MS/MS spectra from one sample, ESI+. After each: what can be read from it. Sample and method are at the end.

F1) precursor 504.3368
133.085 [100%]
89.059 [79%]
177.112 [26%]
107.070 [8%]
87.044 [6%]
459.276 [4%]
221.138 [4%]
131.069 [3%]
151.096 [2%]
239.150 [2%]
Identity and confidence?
Tentatively CCOCCOCCOCCOCCOCCOCCOCCOCCOCCOCCO (C22H46O11, [M+NH4]+). Likely class: Organooxygen compounds. tR 3.6 min.
Chance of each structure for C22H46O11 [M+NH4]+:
CCOCCOCCOCCOCCOCCOCCOCCOCCOCCOCCO: 0.64
OCCOCCOCCOCCOCCCCOCCOCCOCCOCCOCCO: 0.03
none of these: 0.33
Assigned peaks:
177.112: C8H17O4+
133.085: C6H13O3+
107.070: C4H11O3+
89.059: C4H9O2+
87.044: C4H7O2+

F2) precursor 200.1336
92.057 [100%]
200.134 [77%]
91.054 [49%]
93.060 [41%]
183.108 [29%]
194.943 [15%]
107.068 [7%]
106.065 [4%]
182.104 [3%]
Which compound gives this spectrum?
Neutral losses: NH3 to 183.108. tR 3.9 min.

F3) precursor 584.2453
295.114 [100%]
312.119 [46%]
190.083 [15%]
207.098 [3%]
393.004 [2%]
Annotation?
Best ion formula, uncertain: C29H39NNaO10+. tR 3.4 min.
Assigned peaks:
312.119: C16H19NNaO4+
295.114: C13H20NaO6+
190.083: C9H13NNaO2+

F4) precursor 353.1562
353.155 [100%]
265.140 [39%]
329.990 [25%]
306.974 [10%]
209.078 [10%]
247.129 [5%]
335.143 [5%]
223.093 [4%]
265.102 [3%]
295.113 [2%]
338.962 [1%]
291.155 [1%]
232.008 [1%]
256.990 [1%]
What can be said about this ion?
Ion C16H26NaO7+, likely [M+Na]+ of C16H26O7; structure open. tR 3.7 min.
Assigned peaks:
353.155: C16H26NaO7+ (precursor)
265.140: C13H22NaO4+ loss of C3H4O3
247.129: C13H20NaO3+
223.093: C10H16NaO4+
209.078: C9H14NaO4+

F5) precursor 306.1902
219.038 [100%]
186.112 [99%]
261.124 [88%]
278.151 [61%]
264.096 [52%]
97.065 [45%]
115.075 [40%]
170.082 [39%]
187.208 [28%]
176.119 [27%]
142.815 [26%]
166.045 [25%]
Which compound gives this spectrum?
Best ion formula, uncertain: C14H28NO6+. A better scan would help confirm this. tR 3.6 min.

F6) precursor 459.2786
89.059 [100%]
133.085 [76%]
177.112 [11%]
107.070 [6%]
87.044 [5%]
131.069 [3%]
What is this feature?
[M+H]+ of C20H42O11, probably decaethylene glycol, OCCOCCOCCOCCOCCOCCOCCOCCOCCOCCO. tR 3.7 min.
Chance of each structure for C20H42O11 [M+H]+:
decaethylene glycol, OCCOCCOCCOCCOCCOCCOCCOCCOCCOCCO: 0.72
none of these: 0.28
Assigned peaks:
177.112: C8H17O4+
133.085: C6H13O3+
107.070: C4H11O3+
89.059: C4H9O2+
87.044: C4H7O2+

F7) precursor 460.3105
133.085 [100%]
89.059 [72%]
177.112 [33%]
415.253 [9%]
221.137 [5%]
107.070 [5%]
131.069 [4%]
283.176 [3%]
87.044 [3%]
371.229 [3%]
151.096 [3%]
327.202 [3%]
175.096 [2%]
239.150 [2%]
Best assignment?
Tentatively PEG-10EO, CCOCCOCCOCCOCCOCCOCCOCCOCCOCCO (C20H42O10, [M+NH4]+). Likely class: Organooxygen compounds. tR 3.4 min.
Chance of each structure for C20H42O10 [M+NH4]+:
PEG-10EO, CCOCCOCCOCCOCCOCCOCCOCCOCCOCCO: 0.54
none of these: 0.46
Assigned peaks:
415.253: C18H39O10+ loss of C2H7N
221.137: C10H21O5+
177.112: C8H17O4+
133.085: C6H13O3+
131.069: C6H11O3+
107.070: C4H11O3+
89.059: C4H9O2+

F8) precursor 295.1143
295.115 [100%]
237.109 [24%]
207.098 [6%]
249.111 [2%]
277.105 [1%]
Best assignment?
Ion C13H20NaO6+, likely [M+Na]+ of C13H20O6; structure open. tR 3.6 min.
Assigned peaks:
295.115: C13H20NaO6+ (precursor)
237.109: C11H18NaO4+ loss of C2H2O2
207.098: C10H16NaO3+ loss of C3H4O3

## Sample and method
Instrument: LTQ Orbitrap Elite
Study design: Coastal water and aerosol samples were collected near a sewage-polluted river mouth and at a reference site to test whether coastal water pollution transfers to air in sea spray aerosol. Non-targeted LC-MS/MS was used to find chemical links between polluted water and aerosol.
Run type: standard
Material: sea spray aerosol on filter
Data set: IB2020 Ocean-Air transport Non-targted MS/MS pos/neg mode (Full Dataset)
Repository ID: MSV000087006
